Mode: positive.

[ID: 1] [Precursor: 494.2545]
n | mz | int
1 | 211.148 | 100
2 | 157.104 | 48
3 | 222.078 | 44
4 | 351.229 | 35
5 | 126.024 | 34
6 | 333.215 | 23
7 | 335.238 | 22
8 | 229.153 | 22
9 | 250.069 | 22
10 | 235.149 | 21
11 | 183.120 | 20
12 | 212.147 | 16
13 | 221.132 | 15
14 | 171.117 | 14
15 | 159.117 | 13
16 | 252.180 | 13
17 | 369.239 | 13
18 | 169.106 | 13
Best ion formula, uncertain: C26H40NO6S+. A better scan would help confirm this. It comes off at 3.8 min.
Annotated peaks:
- 252.180: C11H26NO5+
- 250.069: C16H12NS+
- 235.149: C18H19+
- 222.078: C8H16NO4S+
- 221.132: C17H17+
- 212.147: C12H22NS+
- 211.148: C16H19+
- 183.120: C11H19S+
- 171.117: C13H15+
- 159.117: C12H15+
- 157.104: C9H17S+

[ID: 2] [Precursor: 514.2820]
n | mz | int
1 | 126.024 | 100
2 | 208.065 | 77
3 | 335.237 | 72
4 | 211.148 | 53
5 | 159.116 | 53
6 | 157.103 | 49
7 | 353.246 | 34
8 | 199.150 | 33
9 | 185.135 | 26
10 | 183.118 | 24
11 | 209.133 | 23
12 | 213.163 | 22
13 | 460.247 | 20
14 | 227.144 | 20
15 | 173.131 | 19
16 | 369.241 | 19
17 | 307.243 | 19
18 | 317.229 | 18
C26H44NO7S+; most likely C26H43NO7S as [M+H]+. No structure assigned. It comes off at 3.8 min.
Candidates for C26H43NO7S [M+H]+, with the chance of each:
- 7-oxo-taurodeoxycholate, CC(CCC(=O)NCCS(=O)(=O)O)C1CCC2C3C(=O)CC4CC(O)CCC4(C)C3CC(O)C12C, p=0.11
- CC(CCC(=O)NCCS(=O)(=O)O)C1CCC2C3C(=O)C(O)C4CC(O)CCC4(C)C3CCC12C (in silico), p=0.06
- none of these, p=0.83
Annotated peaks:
- 460.247: C23H40O7S+•
- 369.241: C24H33O3+
- 353.246: C24H33O2+
- 335.237: C24H31O+
- 307.243: C23H31+
- 227.144: C16H19O+
- 213.163: C16H21+
- 211.148: C16H19+
- 209.133: C16H17+
- 208.065: C7H14NO4S+
- 199.150: C12H23S+
- 185.135: C11H21S+
- 183.118: C14H15+
- 159.116: C12H15+

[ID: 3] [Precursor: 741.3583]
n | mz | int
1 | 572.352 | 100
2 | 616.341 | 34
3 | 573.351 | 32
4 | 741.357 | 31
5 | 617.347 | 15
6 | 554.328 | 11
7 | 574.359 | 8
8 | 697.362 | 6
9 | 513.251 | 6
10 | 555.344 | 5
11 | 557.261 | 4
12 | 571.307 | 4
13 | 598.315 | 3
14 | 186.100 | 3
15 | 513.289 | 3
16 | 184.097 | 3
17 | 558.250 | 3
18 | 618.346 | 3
Candidate ion formulas, none certain: C39H53N2O12+, score 0.13. It comes off at 3.9 min.

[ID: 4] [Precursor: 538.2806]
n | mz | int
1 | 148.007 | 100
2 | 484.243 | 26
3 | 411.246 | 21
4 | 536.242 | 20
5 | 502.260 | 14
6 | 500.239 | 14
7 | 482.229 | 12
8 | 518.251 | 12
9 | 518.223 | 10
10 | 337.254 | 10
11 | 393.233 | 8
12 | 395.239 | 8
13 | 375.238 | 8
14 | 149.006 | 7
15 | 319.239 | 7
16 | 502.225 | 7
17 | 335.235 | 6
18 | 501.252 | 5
Best ion formula, uncertain: C26H45NNaO7S+. Likely class: Steroids and steroid derivatives. It comes off at 3.9 min.
Candidates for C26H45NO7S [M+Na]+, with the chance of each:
- taurohyocholic acid, CC(CCC(=O)NCCS(=O)(=O)O)C1CCC2C3C(O)C(O)C4CC(O)CCC4(C)C3CCC12C, p=0.10
- Taurocholic acid, CC(CCC(=O)NCCS(=O)(=O)O)C1CCC2C3C(O)CC4CC(O)CCC4(C)C3CC(O)C12C, p=0.05
- CC(CCC(=O)NCCS(=O)(=O)O)C1CCC2C3C(O)CC4CC(O)CCC4(C)C3C(O)CC12C, p=0.03
- none of these, p=0.82
Annotated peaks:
- 482.229: C23H39NaO7S+•
- 411.246: C22H37NO4S+•
- 375.238: C19H35O7+
- 148.007: C4H6NO3S+

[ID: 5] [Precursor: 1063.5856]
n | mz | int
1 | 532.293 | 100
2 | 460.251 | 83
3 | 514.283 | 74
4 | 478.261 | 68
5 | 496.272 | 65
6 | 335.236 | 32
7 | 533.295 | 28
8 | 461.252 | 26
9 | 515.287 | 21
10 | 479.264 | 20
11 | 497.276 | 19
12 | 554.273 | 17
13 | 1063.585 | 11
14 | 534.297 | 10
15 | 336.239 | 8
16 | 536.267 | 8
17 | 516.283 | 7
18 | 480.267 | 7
Ion formula C52H91N2O16S2+; adduct and structure open. Likely class: Steroids and steroid derivatives. It comes off at 4.0 min.

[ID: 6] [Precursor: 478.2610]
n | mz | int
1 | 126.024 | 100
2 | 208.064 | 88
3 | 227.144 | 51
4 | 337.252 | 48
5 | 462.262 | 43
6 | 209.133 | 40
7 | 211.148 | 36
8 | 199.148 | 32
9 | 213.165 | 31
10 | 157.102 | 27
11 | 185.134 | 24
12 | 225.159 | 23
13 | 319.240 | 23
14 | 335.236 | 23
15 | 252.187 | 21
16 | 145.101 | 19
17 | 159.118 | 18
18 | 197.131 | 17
Best ion formula, uncertain: C26H40NO5S+. It comes off at 4.1 min.
Annotated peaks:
- 337.252: C24H33O+
- 335.236: C24H31O+
- 319.240: C24H31+
- 252.187: C19H24+•
- 227.144: C16H19O+
- 213.165: C16H21+
- 211.148: C16H19+
- 209.133: C16H17+
- 208.064: C7H14NO4S+
- 199.148: C15H19+
- 197.131: C15H17+
- 159.118: C12H15+
- 145.101: C11H13+

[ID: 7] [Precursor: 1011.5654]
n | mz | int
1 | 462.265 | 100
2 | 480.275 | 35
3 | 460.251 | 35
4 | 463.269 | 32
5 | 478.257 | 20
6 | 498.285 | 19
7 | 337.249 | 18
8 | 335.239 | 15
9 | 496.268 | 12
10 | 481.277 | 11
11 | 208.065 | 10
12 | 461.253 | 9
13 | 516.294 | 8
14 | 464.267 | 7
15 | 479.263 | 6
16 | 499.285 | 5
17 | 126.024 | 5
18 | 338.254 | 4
Best ion formula, uncertain: C54H84NaO16+. Another ion of the same compound would help confirm this. It comes off at 4.1 min.
Annotated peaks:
- 498.285: C26H42O9+•
- 496.268: C26H40O9+•
- 480.275: C26H40O8+•
- 337.249: C22H34NaO+
- 335.239: C24H31O+

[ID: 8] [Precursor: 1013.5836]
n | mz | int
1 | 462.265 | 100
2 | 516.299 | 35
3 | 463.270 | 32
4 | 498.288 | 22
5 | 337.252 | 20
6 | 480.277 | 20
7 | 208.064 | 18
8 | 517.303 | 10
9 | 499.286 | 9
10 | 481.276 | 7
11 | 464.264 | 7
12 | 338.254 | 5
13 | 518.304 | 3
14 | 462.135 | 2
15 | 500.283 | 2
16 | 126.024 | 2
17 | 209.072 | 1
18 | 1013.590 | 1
Best ion formula, uncertain: C52H89N2O13S2+. Another ion of the same compound would help confirm this. It comes off at 4.2 min.
Annotated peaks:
- 1013.590: precursor
- 208.064: C7H14NO4S+

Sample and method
Source given for the study: animalia
Instrument: maXis
Preparation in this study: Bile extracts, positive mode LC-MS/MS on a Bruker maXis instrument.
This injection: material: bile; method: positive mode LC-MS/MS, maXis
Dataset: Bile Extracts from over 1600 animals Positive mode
